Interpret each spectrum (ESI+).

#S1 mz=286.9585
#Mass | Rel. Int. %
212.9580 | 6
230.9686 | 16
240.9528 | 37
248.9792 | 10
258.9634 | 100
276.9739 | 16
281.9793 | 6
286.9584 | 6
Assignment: Reads as inorganic or metal-containing ion. (p = 0.80). RT = 0.6 min

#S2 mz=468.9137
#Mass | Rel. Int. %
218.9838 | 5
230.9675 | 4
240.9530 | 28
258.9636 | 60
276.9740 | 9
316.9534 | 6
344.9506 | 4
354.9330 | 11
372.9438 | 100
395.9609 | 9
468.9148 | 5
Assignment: Reads as inorganic or metal-containing ion. (p = 0.80). RT = 0.6 min

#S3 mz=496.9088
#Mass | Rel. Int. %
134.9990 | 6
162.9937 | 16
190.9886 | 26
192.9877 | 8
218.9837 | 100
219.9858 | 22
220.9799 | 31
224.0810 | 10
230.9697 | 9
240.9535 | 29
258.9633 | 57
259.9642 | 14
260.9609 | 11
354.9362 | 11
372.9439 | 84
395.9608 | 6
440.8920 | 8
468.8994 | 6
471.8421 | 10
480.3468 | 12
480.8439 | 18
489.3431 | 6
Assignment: Reads as inorganic or metal-containing ion. (p = 0.80). RT = 0.6 min

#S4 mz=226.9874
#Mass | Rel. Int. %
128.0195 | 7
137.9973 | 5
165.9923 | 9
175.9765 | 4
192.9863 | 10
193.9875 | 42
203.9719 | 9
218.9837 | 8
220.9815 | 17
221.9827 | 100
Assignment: Reads as inorganic or metal-containing ion. (p = 0.80). RT = 0.6 min

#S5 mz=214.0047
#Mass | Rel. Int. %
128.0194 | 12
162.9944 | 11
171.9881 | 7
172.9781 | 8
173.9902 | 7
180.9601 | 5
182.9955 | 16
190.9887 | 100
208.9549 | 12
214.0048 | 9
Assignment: Reads as inorganic or metal-containing ion. A better scan would help confirm this. (p = 0.78). RT = 0.6 min

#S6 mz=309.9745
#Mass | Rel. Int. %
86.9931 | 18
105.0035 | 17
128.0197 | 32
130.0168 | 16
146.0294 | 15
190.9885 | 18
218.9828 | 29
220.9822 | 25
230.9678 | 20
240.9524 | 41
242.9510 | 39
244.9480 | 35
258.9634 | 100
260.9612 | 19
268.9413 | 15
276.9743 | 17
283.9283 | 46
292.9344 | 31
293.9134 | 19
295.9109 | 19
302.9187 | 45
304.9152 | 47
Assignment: Reads as inorganic or metal-containing ion. (p = 0.80). RT = 0.6 min

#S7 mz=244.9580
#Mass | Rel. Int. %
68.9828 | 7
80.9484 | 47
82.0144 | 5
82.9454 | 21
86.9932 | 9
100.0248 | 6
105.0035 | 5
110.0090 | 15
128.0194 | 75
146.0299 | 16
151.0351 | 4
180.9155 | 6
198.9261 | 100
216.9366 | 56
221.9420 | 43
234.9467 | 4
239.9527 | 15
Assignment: Reads as inorganic or metal-containing ion. (p = 0.80). RT = 0.6 min

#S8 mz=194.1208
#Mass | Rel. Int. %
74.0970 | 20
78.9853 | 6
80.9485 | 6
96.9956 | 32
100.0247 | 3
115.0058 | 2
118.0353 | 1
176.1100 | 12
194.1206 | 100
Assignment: Losses from the precursor: H2O to 176.1100. Fragments with one fitting formula: 74.0970 C4H12N+. RT = 0.7 min

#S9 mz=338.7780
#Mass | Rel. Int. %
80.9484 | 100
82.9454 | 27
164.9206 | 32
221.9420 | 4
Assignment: Reads as inorganic or metal-containing ion. (p = 0.80). RT = 0.7 min

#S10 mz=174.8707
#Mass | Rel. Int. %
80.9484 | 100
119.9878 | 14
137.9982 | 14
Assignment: Reads as inorganic or metal-containing ion. (p = 0.80). RT = 0.7 min

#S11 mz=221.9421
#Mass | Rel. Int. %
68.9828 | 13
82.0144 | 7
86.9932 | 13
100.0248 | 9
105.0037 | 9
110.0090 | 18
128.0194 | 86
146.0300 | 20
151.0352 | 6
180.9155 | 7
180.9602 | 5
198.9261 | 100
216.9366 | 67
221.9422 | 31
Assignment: Reads as metal adduct ion. (p = 0.58). RT = 0.7 min

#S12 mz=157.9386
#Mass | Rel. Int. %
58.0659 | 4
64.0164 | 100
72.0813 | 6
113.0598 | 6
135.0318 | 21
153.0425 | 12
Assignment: No annotation. RT = 0.7 min

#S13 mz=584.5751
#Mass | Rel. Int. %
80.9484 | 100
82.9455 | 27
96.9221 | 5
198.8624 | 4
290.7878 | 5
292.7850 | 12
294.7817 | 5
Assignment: Reads as inorganic or metal-containing ion. (p = 0.80). RT = 0.7 min

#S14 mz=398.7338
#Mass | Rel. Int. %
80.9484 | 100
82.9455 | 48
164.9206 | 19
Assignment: Reads as inorganic or metal-containing ion. (p = 0.80). RT = 0.7 min

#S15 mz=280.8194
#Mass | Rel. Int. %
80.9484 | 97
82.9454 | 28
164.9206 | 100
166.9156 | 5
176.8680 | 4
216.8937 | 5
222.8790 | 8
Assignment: Reads as inorganic or metal-containing ion. (p = 0.80). RT = 0.7 min

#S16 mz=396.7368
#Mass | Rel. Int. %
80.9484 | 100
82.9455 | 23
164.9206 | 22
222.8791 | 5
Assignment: Reads as inorganic or metal-containing ion. (p = 0.80). RT = 0.7 min

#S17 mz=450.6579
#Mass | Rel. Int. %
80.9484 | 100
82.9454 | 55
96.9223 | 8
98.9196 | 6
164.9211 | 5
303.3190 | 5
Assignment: Reads as inorganic or metal-containing ion. (p = 0.80). RT = 0.7 min

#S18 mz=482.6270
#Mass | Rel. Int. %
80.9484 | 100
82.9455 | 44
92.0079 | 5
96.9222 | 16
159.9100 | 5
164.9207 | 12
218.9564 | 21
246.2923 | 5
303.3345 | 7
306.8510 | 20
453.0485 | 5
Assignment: Reads as inorganic or metal-containing ion. (p = 0.80). RT = 0.7 min

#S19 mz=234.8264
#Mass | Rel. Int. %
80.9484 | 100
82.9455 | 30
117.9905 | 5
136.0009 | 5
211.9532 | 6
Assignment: Reads as inorganic or metal-containing ion. (p = 0.80). RT = 0.7 min

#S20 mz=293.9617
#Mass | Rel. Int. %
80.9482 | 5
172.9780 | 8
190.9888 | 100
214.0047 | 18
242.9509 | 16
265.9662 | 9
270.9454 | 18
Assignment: Reads as inorganic or metal-containing ion. (p = 0.80). RT = 0.8 min

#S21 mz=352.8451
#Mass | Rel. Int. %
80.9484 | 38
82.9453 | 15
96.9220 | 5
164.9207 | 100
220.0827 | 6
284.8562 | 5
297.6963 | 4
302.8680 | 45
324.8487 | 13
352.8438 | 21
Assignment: Reads as inorganic or metal-containing ion. (p = 0.80). RT = 0.8 min

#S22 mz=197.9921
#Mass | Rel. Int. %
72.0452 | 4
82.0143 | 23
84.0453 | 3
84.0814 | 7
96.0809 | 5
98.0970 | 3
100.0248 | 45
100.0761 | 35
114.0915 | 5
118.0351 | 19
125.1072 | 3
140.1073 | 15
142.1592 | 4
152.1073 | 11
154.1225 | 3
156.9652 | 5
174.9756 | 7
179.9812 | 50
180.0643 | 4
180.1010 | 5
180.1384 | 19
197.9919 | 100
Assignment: Losses from the precursor: H2O to 179.9812, SO3 to 118.0351. RT = 0.8 min

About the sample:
Source given for the study: environmental samples
Instrument: Q Exactive HF
Preparation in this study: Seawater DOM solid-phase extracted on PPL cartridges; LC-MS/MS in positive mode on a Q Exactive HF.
Extract: PPL solid-phase extraction
Setting: incubation experiment E1
Material: seawater dissolved organic matter
Method: LC-MS/MS positive mode, Q Exactive HF
Dataset: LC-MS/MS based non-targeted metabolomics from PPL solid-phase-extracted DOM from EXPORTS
Keywords: DOM, LC-MS/MS
